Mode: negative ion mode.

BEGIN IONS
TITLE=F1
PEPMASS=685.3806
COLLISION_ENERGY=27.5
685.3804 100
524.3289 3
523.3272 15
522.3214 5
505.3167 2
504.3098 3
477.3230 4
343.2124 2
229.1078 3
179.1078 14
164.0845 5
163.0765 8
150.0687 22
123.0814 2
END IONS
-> Ion formula probably C35H57O13-. Confidence 0.81.
Peak formulas, by exact mass: 123.0814 C8H11O-; 150.0687 C9H10O2-•; 163.0765 C10H11O2-; 164.0845 C10H12O2-•; 179.1078 C11H15O2-; 477.3230 C28H45O6-; 504.3098 C29H44O7-•; 522.3214 C29H46O8-•; 685.3804 precursor

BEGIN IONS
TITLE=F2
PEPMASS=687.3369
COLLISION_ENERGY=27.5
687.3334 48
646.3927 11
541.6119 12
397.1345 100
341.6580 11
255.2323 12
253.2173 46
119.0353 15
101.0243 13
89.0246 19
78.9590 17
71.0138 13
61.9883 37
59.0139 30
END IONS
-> Fragments with one fitting formula: 119.0353 C4H7O4-, 101.0243 C4H5O3-, 89.0246 C3H5O3-, 71.0138 C3H3O2-, 59.0139 C2H3O2-. Possible markers: 89.0246 (lactate). No confident formula. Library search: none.

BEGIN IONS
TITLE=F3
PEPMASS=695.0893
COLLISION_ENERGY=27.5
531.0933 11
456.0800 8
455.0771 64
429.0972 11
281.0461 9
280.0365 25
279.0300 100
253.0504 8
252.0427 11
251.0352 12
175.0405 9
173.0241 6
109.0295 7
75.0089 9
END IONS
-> Ion formula probably C32H23O18-. Confidence 0.63.
Peak formulas, by exact mass: 75.0089 C2H3O3-; 109.0295 C6H5O2-; 175.0405 C10H7O3-; 252.0427 C15H8O4-•; 281.0461 C16H9O5-

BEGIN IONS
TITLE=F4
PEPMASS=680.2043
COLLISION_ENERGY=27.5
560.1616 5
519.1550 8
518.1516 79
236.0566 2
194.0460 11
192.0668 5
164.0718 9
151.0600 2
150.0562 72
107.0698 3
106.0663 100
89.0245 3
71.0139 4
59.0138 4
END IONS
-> Precursor loses C6H10O5 to 518.1516. Fragments with one fitting formula: 150.0562 C8H8NO2-, 106.0663 C7H8N-. No confident formula. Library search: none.

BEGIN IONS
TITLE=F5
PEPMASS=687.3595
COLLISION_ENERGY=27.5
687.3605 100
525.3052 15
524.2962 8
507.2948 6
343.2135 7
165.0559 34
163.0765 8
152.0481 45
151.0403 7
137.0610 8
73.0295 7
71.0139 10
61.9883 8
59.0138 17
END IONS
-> Ion formula probably C34H55O14-. Confidence 0.88.
Peak formulas, by exact mass: 59.0138 C2H3O2-; 71.0139 C3H3O2-; 73.0295 C3H5O2-; 137.0610 C8H9O2-; 151.0403 C8H7O3-; 152.0481 C8H8O3-•; 163.0765 C10H11O2-; 165.0559 C9H9O3-; 343.2135 C18H31O6-; 687.3605 precursor

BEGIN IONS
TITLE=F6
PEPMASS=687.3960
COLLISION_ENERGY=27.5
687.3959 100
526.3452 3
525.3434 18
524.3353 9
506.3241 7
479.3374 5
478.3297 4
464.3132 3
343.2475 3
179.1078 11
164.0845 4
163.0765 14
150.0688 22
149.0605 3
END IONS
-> Precursor loses C6H10O5 to 525.3434. No confident formula. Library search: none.

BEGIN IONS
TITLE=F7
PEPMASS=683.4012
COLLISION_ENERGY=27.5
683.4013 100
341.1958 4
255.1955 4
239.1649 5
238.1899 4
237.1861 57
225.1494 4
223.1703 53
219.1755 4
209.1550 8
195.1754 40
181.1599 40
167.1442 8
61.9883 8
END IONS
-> Fragments with one fitting formula: 167.1442 C11H19O-. No confident formula. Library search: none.

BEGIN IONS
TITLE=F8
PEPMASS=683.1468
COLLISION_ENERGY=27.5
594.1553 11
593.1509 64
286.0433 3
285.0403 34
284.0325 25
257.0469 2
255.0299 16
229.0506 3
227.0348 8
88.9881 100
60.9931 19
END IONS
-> Ion formula probably C29H31O19-.

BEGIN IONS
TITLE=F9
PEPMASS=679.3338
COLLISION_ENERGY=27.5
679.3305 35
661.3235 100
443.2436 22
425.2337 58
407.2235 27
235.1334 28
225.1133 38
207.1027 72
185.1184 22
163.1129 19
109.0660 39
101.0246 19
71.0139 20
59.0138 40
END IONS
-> Ion formula probably C35H51O13-. Confidence 0.78.
Peak formulas, by exact mass: 59.0138 C2H3O2-; 71.0139 C3H3O2-; 101.0246 C4H5O3-; 109.0660 C7H9O-; 163.1129 C11H15O-; 185.1184 C10H17O3-; 207.1027 C12H15O3-; 225.1133 C12H17O4-; 407.2235 C26H31O4-; 425.2337 C26H33O5-; 661.3235 C35H49O12- loss of H2O; 679.3305 precursor

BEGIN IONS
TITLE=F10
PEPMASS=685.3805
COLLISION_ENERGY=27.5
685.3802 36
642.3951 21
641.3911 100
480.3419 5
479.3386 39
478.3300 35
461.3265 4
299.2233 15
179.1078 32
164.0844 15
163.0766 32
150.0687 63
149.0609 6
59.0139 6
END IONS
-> Precursor loses CO2 to 641.3911. Fragments with one fitting formula: 59.0139 C2H3O2-. No confident formula. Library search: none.

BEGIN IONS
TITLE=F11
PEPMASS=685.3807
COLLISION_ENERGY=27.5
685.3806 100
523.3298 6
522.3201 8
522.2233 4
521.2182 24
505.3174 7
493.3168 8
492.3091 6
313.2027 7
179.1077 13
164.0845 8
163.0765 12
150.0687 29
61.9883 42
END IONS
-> Precursor loses C6H10O5 to 523.3298, C6H12O6 to 505.3174. No confident formula. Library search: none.

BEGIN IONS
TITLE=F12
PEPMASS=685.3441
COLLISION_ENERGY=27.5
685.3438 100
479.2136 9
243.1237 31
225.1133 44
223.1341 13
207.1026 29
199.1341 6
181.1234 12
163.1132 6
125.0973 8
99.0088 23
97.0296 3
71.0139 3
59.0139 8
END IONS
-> Ion C34H53O14-, likely [M-H]- of C34H54O14; structure open. Confidence 0.82.
Peak formulas, by exact mass: 59.0139 C2H3O2-; 71.0139 C3H3O2-; 97.0296 C5H5O2-; 99.0088 C4H3O3-; 125.0973 C8H13O-; 163.1132 C11H15O-; 181.1234 C11H17O2-; 199.1341 C11H19O3-; 207.1026 C12H15O3-; 223.1341 C13H19O3-; 225.1133 C12H17O4-; 243.1237 C12H19O5-; 479.2136 C21H35O12-; 685.3438 precursor

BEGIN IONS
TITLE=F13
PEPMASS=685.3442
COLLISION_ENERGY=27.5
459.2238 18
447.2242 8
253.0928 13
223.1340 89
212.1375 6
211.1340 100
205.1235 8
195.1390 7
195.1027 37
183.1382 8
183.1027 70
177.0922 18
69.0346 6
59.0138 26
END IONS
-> Ion formula probably C34H53O14-. Confidence 0.60.
Peak formulas, by exact mass: 59.0138 C2H3O2-; 69.0346 C4H5O-; 177.0922 C11H13O2-; 183.1027 C10H15O3-; 195.1027 C11H15O3-; 195.1390 C12H19O2-; 205.1235 C13H17O2-; 211.1340 C12H19O3-; 223.1340 C13H19O3-; 253.0928 C9H17O8-; 447.2242 C21H35O10-; 459.2238 C22H35O10-

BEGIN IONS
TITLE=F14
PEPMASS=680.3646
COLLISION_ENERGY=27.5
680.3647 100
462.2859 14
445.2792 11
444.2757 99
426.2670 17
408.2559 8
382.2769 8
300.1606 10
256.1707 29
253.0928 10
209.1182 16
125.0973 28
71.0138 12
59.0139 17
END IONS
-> Ion formula probably C35H54NO12-. Confidence 0.63.
Peak formulas, by exact mass: 59.0139 C2H3O2-; 71.0138 C3H3O2-; 125.0973 C8H13O-; 209.1182 C12H17O3-; 253.0928 C9H17O8-; 256.1707 C17H22NO-; 300.1606 C18H22NO3-; 382.2769 C25H36NO2-; 408.2559 C26H34NO3-; 426.2670 C26H36NO4-; 444.2757 C26H38NO5-; 680.3647 precursor

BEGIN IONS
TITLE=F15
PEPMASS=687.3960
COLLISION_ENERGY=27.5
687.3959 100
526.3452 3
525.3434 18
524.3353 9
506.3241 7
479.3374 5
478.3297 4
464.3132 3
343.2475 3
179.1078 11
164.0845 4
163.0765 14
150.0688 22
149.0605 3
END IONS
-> Precursor loses C6H10O5 to 525.3434. No confident formula. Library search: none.

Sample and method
Study organism: Nephrolepis auriculata
MS platform: Q Exactive
Data set: Reference metabolome of Nephrolepis auriculata, several tissues, redundant spectra removed
